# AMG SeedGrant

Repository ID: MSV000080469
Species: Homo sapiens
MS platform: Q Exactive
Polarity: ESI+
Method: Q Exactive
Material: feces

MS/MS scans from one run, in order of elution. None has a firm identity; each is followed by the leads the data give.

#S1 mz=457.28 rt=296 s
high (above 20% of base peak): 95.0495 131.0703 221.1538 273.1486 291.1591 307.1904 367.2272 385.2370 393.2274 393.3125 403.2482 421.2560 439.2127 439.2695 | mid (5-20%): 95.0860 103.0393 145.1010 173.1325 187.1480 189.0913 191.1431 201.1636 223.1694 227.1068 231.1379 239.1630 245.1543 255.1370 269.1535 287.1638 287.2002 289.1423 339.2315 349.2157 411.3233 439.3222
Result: Fragments with one fitting formula: 173.1325 C13H17+, 145.1010 C11H13+, 103.0393 C4H7O3+, 95.0860 C7H11+.

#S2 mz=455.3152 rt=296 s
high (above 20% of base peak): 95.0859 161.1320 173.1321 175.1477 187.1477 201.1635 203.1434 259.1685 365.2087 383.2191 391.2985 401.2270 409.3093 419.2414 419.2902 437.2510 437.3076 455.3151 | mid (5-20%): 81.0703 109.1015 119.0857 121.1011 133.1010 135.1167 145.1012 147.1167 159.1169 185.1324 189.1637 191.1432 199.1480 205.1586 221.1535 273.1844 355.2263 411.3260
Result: Fragments with one fitting formula: 173.1321 C13H17+, 161.1320 C12H17+, 159.1169 C12H15+, 147.1167 C11H15+, 145.1012 C11H13+, 135.1167 C10H15+, 133.1010 C10H13+, 121.1011 C9H13+, 119.0857 C9H11+, 109.1015 C8H13+, 95.0859 C7H11+, 81.0703 C6H9+.

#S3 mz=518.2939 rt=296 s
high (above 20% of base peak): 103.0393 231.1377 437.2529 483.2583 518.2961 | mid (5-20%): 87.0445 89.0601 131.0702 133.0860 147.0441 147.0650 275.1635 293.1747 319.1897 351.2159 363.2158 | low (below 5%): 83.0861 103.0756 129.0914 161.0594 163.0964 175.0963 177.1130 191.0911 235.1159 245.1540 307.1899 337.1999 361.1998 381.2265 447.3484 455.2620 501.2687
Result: Fragments with one fitting formula: 103.0393 C4H7O3+, 89.0601 C4H9O2+, 87.0445 C4H7O2+.

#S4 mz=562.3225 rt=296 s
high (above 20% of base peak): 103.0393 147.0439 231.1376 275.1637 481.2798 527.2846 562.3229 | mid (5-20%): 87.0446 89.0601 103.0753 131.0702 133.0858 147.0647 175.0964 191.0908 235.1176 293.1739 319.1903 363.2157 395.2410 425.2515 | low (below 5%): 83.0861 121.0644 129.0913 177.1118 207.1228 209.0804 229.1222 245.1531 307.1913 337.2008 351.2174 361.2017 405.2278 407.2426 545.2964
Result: Fragments with one fitting formula: 103.0393 C4H7O3+, 89.0601 C4H9O2+, 87.0446 C4H7O2+.

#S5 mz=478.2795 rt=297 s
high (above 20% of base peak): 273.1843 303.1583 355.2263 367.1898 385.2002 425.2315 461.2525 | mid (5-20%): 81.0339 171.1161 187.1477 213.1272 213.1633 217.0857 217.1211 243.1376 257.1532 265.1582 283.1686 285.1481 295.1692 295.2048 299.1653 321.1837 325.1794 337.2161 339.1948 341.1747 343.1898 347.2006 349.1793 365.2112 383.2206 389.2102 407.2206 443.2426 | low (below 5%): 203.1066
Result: No annotation.

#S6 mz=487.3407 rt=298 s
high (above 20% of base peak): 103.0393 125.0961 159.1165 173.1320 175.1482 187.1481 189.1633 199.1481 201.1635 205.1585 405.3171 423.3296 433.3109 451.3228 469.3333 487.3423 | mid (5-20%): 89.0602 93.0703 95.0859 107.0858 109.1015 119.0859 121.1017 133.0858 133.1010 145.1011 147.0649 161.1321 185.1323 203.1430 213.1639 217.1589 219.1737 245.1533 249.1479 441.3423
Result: Fragments with one fitting formula: 161.1321 C12H17+, 159.1165 C12H15+, 145.1011 C11H13+, 133.1010 C10H13+, 121.1017 C9H13+, 119.0859 C9H11+, 109.1015 C8H13+, 107.0858 C8H11+, 103.0393 C4H7O3+, 95.0859 C7H11+, 93.0703 C7H9+, 89.0602 C4H9O2+. Commonly read as 89.0602 (polyethylene glycol unit), though other structures fit. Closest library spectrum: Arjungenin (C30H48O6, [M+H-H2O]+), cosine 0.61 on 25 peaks; too weak to name it.

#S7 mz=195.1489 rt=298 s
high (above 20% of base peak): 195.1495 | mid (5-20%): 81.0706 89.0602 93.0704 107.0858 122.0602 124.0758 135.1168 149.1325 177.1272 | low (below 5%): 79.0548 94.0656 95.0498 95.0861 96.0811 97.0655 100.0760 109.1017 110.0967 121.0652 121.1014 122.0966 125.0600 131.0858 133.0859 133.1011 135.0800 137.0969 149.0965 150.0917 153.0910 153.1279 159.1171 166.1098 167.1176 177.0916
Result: Fragments with one fitting formula: 149.1325 C11H17+, 137.0969 C9H13O+, 135.1168 C10H15+, 133.1011 C10H13+, 122.0966 C8H12N+, 121.1014 C9H13+, 110.0967 C7H12N+, 109.1017 C8H13+, 107.0858 C8H11+, 97.0655 C6H9O+, 96.0811 C6H10N+, 95.0861 C7H11+, 95.0498 C6H7O+, 94.0656 C6H8N+, 93.0704 C7H9+, 81.0706 C6H9+, 79.0548 C6H7+.

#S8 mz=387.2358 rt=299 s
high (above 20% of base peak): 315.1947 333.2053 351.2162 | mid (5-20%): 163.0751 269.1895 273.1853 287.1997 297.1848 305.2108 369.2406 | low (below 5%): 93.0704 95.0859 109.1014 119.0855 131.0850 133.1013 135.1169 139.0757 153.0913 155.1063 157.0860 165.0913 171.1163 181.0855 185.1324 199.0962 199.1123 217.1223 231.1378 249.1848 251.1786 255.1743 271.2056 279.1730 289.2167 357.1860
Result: No annotation.
